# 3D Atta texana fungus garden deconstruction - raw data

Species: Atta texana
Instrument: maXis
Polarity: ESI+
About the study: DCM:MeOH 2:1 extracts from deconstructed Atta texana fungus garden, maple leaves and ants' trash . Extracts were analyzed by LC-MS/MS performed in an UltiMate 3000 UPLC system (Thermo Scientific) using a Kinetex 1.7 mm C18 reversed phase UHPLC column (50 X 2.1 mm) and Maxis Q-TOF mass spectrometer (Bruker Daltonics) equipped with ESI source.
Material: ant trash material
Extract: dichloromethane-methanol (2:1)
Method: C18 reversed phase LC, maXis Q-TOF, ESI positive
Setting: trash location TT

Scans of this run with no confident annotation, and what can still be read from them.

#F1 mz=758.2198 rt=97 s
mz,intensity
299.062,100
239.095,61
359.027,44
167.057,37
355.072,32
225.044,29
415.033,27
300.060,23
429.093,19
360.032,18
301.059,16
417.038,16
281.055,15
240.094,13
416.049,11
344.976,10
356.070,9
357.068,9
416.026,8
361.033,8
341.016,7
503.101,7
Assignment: Reads as siloxane background ion. Estimated probability 0.95.

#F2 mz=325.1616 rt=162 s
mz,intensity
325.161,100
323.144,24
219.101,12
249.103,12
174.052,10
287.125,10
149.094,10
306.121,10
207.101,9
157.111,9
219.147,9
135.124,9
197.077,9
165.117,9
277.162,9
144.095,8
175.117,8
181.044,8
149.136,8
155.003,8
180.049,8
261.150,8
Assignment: Tentative composition C15H26NaO6+. This scan alone may not settle the call.

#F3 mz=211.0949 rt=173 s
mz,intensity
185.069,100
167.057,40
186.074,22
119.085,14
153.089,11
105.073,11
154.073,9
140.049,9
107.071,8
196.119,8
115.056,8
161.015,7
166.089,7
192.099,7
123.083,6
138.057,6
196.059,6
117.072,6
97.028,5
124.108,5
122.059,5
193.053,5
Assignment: Tentative composition C11H15O4+. This scan alone may not settle the call. Some main peaks are unassigned, so the spectrum may be mixed.

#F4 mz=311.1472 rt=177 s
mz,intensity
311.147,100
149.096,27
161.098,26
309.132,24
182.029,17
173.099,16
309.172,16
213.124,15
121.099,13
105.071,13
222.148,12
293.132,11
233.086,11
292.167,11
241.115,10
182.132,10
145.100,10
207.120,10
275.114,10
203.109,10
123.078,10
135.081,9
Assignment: Tentative composition C14H24NaO6+. This scan alone may not settle the call.

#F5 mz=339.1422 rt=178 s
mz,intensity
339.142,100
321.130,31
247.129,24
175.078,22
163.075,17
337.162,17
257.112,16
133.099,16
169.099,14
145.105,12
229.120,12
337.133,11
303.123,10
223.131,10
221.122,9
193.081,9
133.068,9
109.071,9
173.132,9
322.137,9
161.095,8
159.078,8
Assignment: Tentative composition C15H24NaO7+. This scan alone may not settle the call.

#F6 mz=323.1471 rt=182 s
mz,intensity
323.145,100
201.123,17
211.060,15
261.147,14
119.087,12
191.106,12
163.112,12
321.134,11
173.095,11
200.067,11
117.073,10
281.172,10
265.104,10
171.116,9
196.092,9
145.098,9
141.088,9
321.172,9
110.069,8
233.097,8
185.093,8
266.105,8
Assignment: Tentative composition C15H24NaO6+. This scan alone may not settle the call.

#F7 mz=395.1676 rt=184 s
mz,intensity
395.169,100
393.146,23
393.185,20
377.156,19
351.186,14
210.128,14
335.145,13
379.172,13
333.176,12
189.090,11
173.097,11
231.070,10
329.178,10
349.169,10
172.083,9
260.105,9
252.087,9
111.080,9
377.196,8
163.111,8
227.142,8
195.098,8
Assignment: Tentative composition C20H27O8+. This scan alone may not settle the call.

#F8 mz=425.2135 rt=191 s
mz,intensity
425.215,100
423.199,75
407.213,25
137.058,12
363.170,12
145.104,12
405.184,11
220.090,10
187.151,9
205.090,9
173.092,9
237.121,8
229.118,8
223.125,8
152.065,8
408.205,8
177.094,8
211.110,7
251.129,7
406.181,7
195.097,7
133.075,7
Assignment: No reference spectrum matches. Formula: undetermined. Fragments with one fitting formula: 173.092 C7H13N2O3+, 133.075 C8H9N2+.

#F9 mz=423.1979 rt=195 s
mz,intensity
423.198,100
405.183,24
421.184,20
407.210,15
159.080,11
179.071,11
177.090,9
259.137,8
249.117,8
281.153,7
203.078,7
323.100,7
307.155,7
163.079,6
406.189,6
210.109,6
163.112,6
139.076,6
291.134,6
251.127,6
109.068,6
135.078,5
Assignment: Tentative composition C20H32NaO8+.

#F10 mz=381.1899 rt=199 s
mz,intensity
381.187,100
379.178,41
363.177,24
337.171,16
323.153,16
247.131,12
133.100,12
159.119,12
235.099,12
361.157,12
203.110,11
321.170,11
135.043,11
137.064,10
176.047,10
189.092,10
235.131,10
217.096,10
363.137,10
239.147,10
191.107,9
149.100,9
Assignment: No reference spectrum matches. Formula: undetermined. Mass differences fit C2H4O2 to 321.170, C6H10O4 to 235.131.

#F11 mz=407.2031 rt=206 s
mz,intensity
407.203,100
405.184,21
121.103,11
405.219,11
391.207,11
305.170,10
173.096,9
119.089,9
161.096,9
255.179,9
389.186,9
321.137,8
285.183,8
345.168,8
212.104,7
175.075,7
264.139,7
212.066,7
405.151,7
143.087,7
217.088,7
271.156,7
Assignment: Tentative composition C20H32NaO7+. This scan alone may not settle the call.

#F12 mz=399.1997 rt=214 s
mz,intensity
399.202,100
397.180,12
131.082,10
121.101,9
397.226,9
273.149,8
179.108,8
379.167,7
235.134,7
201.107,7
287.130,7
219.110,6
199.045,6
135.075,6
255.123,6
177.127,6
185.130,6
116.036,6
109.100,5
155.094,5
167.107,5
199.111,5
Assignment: Tentative composition C20H31O8+. This ion alone may not settle the call.

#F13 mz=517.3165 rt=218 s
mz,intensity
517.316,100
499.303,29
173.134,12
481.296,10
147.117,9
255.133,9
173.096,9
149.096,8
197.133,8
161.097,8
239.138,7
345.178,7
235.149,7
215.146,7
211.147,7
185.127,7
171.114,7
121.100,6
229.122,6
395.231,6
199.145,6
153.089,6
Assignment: Composition C30H45O7+; not identified further.

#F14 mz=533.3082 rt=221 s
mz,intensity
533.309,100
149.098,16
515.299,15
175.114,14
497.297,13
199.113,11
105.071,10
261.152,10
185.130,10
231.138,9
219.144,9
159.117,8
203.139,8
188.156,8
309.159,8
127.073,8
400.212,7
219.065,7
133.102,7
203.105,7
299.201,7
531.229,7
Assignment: Tentative composition C30H45O8+. This scan alone may not settle the call.

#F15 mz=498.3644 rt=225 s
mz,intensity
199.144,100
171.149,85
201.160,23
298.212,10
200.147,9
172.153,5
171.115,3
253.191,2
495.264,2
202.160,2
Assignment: Ion C25H48N5O5+, likely [M+H]+ of C25H47N5O5; structure open. Class: Carboxylic acids and derivatives. Estimated probability 0.79.
Assigned peaks: 171.149 C9H19N2O+; 199.144 C10H19N2O2+; 201.160 C10H21N2O2+; 298.212 C15H28N3O3+
Candidates for C25H47N5O5 [M+H]+, with the chance of each: CC(C)C(C=O)NC(=O)C(NC(=O)C(NC(=O)C(NC(=O)C(N)C(C)C)C(C)C)C(C)C)C(C)C (in silico) (0.12); something else (0.88)
